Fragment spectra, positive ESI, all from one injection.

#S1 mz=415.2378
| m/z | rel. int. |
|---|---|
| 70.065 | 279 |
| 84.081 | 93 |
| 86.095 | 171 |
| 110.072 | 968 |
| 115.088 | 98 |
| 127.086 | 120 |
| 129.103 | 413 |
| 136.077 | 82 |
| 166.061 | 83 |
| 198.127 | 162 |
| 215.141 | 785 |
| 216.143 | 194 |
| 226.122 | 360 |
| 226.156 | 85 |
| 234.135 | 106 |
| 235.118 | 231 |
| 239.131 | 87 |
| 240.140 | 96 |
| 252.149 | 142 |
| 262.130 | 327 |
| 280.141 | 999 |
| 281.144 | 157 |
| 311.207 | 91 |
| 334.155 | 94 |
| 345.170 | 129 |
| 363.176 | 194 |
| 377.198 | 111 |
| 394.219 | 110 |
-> Small ions: 129.103 C6H13N2O+, 84.081 C5H10N+, 70.065 C4H8N+. Possible markers: 70.065 (proline immonium). Formula: undetermined. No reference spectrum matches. RT 211 s.

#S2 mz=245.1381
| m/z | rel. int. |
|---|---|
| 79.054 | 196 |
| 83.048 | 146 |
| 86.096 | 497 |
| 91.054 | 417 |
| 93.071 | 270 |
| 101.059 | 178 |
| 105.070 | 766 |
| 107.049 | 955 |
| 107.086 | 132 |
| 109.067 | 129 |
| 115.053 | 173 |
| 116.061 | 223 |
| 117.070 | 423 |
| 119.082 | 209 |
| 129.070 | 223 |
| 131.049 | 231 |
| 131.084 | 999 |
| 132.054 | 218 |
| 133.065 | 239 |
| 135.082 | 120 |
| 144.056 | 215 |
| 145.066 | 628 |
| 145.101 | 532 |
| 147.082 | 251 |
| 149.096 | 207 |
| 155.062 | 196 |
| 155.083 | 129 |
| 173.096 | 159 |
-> Small ions: 107.086 C8H11+, 86.096 C5H12N+, 79.054 C6H7+. Possible markers: 86.096 (leucine or isoleucine immonium). Formula: undetermined. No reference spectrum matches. RT 161 s.

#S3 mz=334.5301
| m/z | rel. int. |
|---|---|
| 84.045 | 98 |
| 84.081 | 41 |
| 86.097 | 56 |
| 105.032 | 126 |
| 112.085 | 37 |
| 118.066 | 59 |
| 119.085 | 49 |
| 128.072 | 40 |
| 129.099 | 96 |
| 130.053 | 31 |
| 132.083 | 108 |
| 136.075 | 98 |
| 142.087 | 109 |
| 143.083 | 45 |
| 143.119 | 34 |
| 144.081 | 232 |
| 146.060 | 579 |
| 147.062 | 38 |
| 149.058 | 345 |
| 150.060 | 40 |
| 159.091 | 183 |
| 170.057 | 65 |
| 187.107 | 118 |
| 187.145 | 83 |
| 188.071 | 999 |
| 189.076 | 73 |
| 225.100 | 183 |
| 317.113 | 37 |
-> Small ions: 86.097 C5H12N+, 84.045 C4H6NO+. Formula: undetermined. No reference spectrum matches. RT 163 s.

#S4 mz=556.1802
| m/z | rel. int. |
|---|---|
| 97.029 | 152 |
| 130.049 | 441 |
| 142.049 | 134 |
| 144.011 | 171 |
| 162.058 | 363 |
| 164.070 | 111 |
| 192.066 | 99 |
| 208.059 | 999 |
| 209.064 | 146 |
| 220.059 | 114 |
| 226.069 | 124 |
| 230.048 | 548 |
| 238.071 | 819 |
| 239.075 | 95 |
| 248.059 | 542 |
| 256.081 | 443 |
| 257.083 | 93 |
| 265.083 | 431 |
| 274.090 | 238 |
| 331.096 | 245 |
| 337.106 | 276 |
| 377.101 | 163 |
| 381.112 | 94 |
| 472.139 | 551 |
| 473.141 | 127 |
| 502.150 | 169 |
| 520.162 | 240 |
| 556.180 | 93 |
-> C20H34N3O13S+; most likely C20H33N3O13S as [M+H]+. No structure assigned. Likely class: Carboxylic acids and derivatives. RT 36 s.
Fragment ions: 97.029 C5H5O2+ | 130.049 C5H8NO3+ | 142.049 C6H8NO3+ | 144.011 C5H6NO2S+ | 162.058 C6H12NO2S+ | 164.070 C9H10NO2+ | 192.066 C10H10NO3+ | 226.069 C14H12NS+ | 230.048 C9H12NO4S+ | 238.071 C11H12NO5+ | 248.059 C9H14NO5S+ | 256.081 C11H14NO6+ | 265.083 C12H13N2O5+ | 274.090 C15H16NO2S+ | 331.096 C13H19N2O6S+ | 337.106 C12H21N2O7S+ | 377.101 C14H21N2O8S+ | 381.112 C17H21N2O6S+ | 472.139 C19H26N3O9S+ (loss of CH8O4) | 502.150 C20H28N3O10S+ (loss of 3 H2O) | 556.180 C20H34N3O13S+ precursor

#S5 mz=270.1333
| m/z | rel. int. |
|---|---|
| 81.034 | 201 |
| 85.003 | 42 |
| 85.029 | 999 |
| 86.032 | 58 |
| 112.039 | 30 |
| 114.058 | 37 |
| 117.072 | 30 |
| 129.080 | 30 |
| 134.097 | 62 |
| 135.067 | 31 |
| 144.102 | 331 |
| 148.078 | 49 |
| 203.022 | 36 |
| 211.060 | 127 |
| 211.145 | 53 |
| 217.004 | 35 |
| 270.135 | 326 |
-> Ion formula probably C13H20NO5+. RT 50 s.
Chance of each structure for C13H19NO5 [M+H]+: C[N+](C)(C)CC(CC(=O)[O-])OC(=O)Cc1ccco1 (in silico): 0.14 | something else: 0.86
Fragment ions: 81.034 C5H5O+ | 85.029 C4H5O2+ | 134.097 C9H12N+ | 144.102 C7H14NO2+ | 211.060 C10H11O5+ (loss of C3H9N) | 270.135 C13H20NO5+ precursor

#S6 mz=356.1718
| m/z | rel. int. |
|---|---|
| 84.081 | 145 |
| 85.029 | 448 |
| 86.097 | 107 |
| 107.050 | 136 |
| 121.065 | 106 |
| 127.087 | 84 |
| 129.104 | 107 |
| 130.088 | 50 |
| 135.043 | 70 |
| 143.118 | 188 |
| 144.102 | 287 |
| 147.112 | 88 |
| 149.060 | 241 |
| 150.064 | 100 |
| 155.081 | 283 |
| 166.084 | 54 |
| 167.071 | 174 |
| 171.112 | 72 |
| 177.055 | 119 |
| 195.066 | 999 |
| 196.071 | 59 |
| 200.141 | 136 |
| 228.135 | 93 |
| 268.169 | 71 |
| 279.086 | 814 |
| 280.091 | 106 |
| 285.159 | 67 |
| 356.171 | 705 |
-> Ion formula probably C17H26NO7+. This scan alone may not settle the call. RT 197 s.
Fragment ions: 84.081 C5H10N+ | 85.029 C4H5O2+ | 86.097 C5H12N+ | 107.050 C7H7O+ | 121.065 C8H9O+ | 144.102 C7H14NO2+ | 149.060 C9H9O2+ | 167.071 C9H11O3+ | 177.055 C10H9O3+ | 195.066 C10H11O4+ | 279.086 C14H15O6+ (loss of C3H11NO) | 356.171 C17H26NO7+ precursor

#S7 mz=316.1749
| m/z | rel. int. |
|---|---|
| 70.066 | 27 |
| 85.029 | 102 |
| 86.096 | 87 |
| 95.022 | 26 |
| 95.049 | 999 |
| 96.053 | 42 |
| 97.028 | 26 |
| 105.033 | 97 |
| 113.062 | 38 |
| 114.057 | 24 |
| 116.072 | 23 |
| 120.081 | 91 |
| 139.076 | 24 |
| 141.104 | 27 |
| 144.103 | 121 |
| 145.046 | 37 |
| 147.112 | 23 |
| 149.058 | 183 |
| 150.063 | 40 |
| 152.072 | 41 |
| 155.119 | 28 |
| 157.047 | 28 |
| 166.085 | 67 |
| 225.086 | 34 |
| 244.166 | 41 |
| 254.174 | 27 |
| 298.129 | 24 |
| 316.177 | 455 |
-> Ion formula probably C15H26NO6+. The call may need more than this one scan. RT 35 s.
Fragment ions: 85.029 C4H5O2+ | 86.096 C5H12N+ | 95.049 C6H7O+ | 105.033 C7H5O+ | 120.081 C8H10N+ | 144.103 C7H14NO2+ | 316.177 C15H26NO6+ precursor

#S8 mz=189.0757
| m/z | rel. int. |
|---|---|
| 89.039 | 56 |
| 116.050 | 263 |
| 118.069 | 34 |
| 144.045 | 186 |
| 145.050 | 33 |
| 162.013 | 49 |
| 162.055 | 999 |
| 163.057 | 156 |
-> Small ions: 116.050 C8H6N+. Formula: undetermined. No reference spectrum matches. RT 80 s.

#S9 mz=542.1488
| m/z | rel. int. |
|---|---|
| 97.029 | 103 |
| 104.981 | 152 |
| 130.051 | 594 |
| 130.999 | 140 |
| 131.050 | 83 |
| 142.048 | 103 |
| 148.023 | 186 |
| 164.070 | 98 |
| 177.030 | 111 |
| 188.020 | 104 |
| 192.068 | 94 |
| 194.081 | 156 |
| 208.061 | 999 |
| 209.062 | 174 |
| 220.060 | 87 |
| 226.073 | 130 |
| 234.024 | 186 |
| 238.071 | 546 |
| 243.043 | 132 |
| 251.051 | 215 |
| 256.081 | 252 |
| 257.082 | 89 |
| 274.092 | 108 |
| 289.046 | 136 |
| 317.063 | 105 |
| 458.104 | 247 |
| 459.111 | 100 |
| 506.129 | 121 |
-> Precursor loses 2 H2O to 506.129. Small ions: 97.029 C5H5O2+. Formula: undetermined. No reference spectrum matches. RT 191 s.

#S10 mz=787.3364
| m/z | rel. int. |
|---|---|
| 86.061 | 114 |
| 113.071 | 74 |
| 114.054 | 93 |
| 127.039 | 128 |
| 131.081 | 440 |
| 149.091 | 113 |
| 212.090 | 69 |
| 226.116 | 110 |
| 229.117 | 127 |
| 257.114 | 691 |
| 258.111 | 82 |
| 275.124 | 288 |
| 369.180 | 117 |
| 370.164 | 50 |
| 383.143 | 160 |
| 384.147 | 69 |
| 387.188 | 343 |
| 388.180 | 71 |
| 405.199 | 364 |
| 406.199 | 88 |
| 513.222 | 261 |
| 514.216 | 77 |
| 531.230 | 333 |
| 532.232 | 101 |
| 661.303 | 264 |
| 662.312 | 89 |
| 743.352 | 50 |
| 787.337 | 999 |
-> Likely Basidiochrome, CC(=CC(=O)N(O)CCCC(N)C(=O)NC(CCCN(O)C(=O)C=C(C)CC(=O)O)C(=O)NC(CCCN(O)C(=O)C=C(C)CC(=O)O)C(=O)O)CC(=O)O or a close isomer (C33H50N6O16, [M+H]+). RT 193 s.
Chance of each structure for C33H50N6O16 [M+H]+: Basidiochrome, CC(=CC(=O)N(O)CCCC(N)C(=O)NC(CCCN(O)C(=O)C=C(C)CC(=O)O)C(=O)NC(CCCN(O)C(=O)C=C(C)CC(=O)O)C(=O)O)CC(=O)O: 0.70 | something else: 0.30
Fragment ions: 113.071 C5H9N2O+ | 114.054 C5H8NO2+ | 127.039 C6H7O3+ | 131.081 C5H11N2O2+ | 229.117 C8H15N5O3+• | 258.111 C13H14N4O2+• | 369.180 C21H25N2O4+ | 370.164 C21H24NO5+ | 383.143 C29H19O+ | 387.188 C16H27N4O7+ | 405.199 C16H29N4O8+ | 513.222 C27H33N2O8+ | 662.312 C29H48N3O14+ | 787.337 C33H51N6O16+ precursor

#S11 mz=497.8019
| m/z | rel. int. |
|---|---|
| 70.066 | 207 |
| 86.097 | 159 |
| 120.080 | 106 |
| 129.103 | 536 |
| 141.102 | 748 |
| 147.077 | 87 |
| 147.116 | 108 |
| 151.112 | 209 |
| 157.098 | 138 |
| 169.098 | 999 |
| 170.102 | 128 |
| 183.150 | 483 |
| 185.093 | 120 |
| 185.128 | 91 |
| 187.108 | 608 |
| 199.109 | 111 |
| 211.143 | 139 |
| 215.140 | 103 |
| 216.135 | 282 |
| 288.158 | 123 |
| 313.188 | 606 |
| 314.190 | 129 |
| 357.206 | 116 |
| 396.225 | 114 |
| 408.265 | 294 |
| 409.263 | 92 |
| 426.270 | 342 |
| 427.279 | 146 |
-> Small ions: 151.112 C10H15O+, 147.116 C11H15+, 129.103 C6H13N2O+, 86.097 C5H12N+. Possible markers: 86.097 (leucine or isoleucine immonium). Formula: undetermined. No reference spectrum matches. RT 209 s.

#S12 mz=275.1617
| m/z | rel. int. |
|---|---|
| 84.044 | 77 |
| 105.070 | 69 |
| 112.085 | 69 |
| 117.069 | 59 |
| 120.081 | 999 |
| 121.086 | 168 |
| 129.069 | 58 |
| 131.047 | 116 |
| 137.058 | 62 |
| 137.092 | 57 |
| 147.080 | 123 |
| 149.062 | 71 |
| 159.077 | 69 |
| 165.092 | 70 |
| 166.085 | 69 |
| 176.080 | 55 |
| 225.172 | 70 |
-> Small ions: 165.092 C10H13O2+, 129.069 C10H9+, 105.070 C8H9+, 84.044 C4H6NO+. Formula: undetermined. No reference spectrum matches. RT 203 s.

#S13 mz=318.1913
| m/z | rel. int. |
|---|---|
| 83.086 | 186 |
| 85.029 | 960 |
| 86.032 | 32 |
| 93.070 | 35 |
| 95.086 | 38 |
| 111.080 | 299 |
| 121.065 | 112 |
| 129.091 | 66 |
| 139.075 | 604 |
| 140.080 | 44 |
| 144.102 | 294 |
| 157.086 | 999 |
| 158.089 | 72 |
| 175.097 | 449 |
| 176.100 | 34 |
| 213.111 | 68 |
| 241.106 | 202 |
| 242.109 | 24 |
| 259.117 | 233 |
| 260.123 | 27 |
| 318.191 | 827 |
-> A weak lead: CAR 8:1;O2, C15H27NO6, [M+H]+. RT 178 s.
Fragment ions: 83.086 C6H11+ | 85.029 C4H5O2+ | 111.080 C7H11O+ | 121.065 C8H9O+ | 129.091 C7H13O2+ | 139.075 C8H11O2+ | 144.102 C7H14NO2+ | 157.086 C8H13O3+ | 175.097 C8H15O4+ | 213.111 C11H17O4+ | 241.106 C12H17O5+ (loss of C3H11NO) | 259.117 C12H19O6+ (loss of C3H9N) | 318.191 C15H28NO6+ precursor

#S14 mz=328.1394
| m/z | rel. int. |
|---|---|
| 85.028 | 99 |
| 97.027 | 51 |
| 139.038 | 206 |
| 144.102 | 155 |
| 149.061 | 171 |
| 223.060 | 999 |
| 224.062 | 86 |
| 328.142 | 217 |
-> Candidate ion formulas, none certain: C15H22NO7+ (score 0.73, explains 70%). Under C15H22NO7+: fragment formulas: 223.060 C11H11O5+, 139.038 C7H7O3+, 85.028 C4H5O2+. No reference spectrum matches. RT 62 s.

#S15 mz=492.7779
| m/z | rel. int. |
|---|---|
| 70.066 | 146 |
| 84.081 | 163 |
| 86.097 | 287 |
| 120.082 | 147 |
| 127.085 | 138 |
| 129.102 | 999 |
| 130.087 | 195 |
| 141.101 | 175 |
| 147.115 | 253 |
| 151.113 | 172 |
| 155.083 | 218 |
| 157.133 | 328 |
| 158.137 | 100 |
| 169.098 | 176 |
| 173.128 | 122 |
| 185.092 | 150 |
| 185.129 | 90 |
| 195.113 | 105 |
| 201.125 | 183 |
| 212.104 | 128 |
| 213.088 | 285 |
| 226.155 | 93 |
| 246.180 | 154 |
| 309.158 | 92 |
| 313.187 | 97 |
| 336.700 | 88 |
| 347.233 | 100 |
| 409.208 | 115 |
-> Small ions: 129.102 C6H13N2O+, 86.097 C5H12N+, 84.081 C5H10N+. Possible markers: 86.097 (leucine or isoleucine immonium), 84.081 (lysine or pipecolate immonium). Formula: undetermined. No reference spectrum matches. RT 209 s.

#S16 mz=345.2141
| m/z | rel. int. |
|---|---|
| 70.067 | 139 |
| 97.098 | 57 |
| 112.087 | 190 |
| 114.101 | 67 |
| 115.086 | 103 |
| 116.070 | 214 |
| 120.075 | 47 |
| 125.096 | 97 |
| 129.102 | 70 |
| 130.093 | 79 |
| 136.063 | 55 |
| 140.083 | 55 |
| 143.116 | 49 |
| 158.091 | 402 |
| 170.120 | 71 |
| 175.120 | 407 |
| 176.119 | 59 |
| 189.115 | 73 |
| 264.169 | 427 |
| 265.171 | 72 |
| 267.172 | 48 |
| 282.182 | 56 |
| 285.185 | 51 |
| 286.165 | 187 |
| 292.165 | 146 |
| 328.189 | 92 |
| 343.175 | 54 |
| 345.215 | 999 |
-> C15H29N4O5+; most likely C15H28N4O5 as [M+H]+. No structure assigned. RT 187 s.
Chance of each structure for C15H28N4O5 [M+H]+: N=C(N)NCCCC(NC(=O)CCCCCCCC(=O)O)C(=O)O (in silico): 0.21 | something else: 0.79
Fragment ions: 112.087 C5H10N3+ | 115.086 C5H11N2O+ | 116.070 C5H10NO2+ | 125.096 C8H13O+ | 129.102 C6H13N2O+ | 136.063 C7H8N2O+• | 176.119 C10H14N3+ | 189.115 C12H15NO+• | 264.169 C14H22N3O2+ (loss of CH7NO3) | 267.172 C14H23N2O3+ (loss of CH6N2O2) | 282.182 C14H24N3O3+ (loss of CH5NO2) | 286.165 C14H24NO5+ (loss of CH5N3) | 292.165 C15H22N3O3+ (loss of 2 H2O + NH3) | 345.215 C15H29N4O5+ precursor

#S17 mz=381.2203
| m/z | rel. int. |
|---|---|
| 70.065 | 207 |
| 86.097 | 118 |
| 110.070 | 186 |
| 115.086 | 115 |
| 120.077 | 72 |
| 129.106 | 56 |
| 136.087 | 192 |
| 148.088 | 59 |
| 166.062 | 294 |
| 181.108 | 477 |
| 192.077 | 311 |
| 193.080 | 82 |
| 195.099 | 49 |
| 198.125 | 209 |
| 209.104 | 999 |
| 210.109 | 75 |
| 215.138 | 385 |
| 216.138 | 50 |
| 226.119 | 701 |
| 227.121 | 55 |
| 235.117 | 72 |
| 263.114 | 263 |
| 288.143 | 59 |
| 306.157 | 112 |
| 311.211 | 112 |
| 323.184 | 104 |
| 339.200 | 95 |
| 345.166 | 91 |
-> Small ions: 115.086 C5H11N2O+, 86.097 C5H12N+, 70.065 C4H8N+. Possible markers: 70.065 (proline immonium). Formula: undetermined. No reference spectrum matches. RT 209 s.

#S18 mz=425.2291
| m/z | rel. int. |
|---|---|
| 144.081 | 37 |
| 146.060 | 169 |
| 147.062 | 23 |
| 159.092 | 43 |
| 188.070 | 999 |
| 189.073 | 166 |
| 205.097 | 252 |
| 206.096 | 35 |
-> Formula: undetermined. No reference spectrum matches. RT 57 s.

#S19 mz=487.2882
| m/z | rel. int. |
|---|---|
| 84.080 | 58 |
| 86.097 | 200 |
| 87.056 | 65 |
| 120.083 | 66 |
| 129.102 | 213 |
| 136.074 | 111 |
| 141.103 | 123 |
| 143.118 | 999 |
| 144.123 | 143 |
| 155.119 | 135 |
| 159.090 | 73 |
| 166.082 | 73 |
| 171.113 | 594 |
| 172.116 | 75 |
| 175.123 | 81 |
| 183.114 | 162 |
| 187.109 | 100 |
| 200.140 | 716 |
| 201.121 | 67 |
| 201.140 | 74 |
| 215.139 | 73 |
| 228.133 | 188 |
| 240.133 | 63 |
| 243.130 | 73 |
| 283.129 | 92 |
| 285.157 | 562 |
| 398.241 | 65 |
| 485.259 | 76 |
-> Small ions: 143.118 C7H15N2O+, 141.103 C7H13N2O+, 87.056 C3H7N2O+. Formula: undetermined. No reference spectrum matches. RT 206 s.

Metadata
Source given for the study: food metagenome
Instrument: maXis
Preparation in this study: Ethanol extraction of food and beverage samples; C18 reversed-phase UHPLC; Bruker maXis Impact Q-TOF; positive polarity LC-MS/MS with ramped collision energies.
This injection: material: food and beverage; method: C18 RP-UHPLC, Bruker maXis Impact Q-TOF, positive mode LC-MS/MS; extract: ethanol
Dataset: Global Foodomics dataset 3500
Tags: food
Accession: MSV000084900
